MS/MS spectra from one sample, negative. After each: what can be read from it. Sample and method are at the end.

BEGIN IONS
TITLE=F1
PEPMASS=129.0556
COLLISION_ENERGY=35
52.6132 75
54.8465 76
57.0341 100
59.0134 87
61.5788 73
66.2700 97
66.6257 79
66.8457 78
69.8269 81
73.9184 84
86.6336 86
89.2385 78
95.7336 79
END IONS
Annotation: Peaks explained: 59.0134 C2H3O2-, 57.0341 C3H5O-. Composition C6H9O3-; not identified further. Much of the strong signal is not assigned to this ion. The spectrum may be mixed. tR 7.1 min.

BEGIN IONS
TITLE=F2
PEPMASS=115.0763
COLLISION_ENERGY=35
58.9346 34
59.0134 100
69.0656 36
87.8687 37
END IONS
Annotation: Composition C6H11O2-; not identified further. This scan alone may not settle the call. Much of the strong signal is not assigned to this ion. The spectrum may be mixed. tR 7.1 min.

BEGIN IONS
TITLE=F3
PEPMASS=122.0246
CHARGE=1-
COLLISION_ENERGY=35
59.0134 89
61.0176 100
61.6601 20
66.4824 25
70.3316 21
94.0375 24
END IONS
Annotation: Tentative composition C6H4NO2-. tR 7.1 min.

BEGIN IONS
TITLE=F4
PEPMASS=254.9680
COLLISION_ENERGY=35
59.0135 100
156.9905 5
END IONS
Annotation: Probably not a sample metabolite as such: salt cluster ion, C6H9O6K2-. The spectrum may be mixed. tR 7.1 min.

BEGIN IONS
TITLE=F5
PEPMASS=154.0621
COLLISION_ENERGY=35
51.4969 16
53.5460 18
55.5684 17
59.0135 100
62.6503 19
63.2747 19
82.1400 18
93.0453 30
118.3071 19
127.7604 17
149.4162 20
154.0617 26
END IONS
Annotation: Fragment formulas: 93.0453 C5H5N2-, 59.0135 C2H3O2-. Ion C6H8N3O2-, likely [M-H]- of C6H9N3O2; structure open. Much of the strong signal is not assigned to this ion. tR 7.1 min.

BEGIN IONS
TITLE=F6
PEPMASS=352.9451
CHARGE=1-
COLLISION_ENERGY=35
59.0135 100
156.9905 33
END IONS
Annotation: Probably not a sample metabolite as such: salt cluster ion, C6H12O10PK2-. tR 7.1 min.

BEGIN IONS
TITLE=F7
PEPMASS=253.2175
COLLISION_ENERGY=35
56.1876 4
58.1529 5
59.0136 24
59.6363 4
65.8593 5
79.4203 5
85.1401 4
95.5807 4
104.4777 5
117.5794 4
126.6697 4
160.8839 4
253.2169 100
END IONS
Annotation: Composition C16H29O2-; not identified further. This scan alone may not settle the call. tR 7.1 min.

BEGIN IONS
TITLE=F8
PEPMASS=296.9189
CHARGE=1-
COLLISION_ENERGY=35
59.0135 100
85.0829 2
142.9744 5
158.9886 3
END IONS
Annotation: Probably not a sample metabolite as such: salt cluster ion, C3H8O9PK2-. This scan alone may not settle the call. The spectrum may be mixed. tR 7.1 min.

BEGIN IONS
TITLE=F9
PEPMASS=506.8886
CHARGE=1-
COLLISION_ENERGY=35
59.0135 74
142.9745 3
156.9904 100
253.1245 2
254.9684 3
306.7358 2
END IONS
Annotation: Probably not a sample metabolite as such: salt cluster ion, C4H6O13F6P2Na3-. tR 7.1 min.

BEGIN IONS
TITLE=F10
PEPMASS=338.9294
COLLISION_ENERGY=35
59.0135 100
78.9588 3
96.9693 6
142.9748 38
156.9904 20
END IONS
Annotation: Probably not a sample metabolite as such: salt cluster ion, C5H10O10PK2-. tR 7.1 min.

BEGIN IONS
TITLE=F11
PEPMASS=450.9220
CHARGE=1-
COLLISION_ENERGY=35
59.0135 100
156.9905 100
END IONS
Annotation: Reads as inorganic or metal-containing ion. This scan alone may not settle the call. tR 7.1 min.

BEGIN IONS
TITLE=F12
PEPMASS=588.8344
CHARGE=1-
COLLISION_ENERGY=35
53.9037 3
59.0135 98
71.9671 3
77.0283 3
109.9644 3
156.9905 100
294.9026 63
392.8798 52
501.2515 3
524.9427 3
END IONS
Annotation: Probably not a sample metabolite as such: salt cluster ion, C8H7O14ClF3Na4K2-. tR 7.2 min.

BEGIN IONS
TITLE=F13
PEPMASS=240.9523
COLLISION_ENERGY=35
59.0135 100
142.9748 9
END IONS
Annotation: Probably not a sample metabolite as such: salt cluster ion, C5H7O6K2-. tR 7.2 min.

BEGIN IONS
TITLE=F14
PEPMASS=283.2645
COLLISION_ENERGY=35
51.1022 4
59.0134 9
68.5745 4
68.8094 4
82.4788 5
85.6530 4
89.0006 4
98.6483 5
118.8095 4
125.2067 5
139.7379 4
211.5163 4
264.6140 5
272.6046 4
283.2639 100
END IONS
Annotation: Composition C18H35O2-; not identified further. This scan alone may not settle the call. tR 7.2 min.

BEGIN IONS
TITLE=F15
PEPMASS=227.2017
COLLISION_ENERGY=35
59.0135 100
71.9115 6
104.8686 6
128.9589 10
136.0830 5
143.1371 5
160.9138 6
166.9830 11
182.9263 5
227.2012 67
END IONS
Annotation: Ion C14H27O2-, likely [M-H]- of C14H28O2; structure open. This scan alone may not settle the call. tR 7.2 min.
Possible structures for C14H28O2 [M-H]- (probability): Dodecyl acetate, CCCCCCCCCCCCOC(C)=O (22%) | dodecan-6-yl acetate, CCCCCCC(CCCCC)OC(C)=O (5%) | 10-methylundecyl acetate, CC(=O)OCCCCCCCCCC(C)C (3%) | other (70%)

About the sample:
Species: Vibrio cholerae
Mass spectrometer: Thermo Fusion Orbitrap
Study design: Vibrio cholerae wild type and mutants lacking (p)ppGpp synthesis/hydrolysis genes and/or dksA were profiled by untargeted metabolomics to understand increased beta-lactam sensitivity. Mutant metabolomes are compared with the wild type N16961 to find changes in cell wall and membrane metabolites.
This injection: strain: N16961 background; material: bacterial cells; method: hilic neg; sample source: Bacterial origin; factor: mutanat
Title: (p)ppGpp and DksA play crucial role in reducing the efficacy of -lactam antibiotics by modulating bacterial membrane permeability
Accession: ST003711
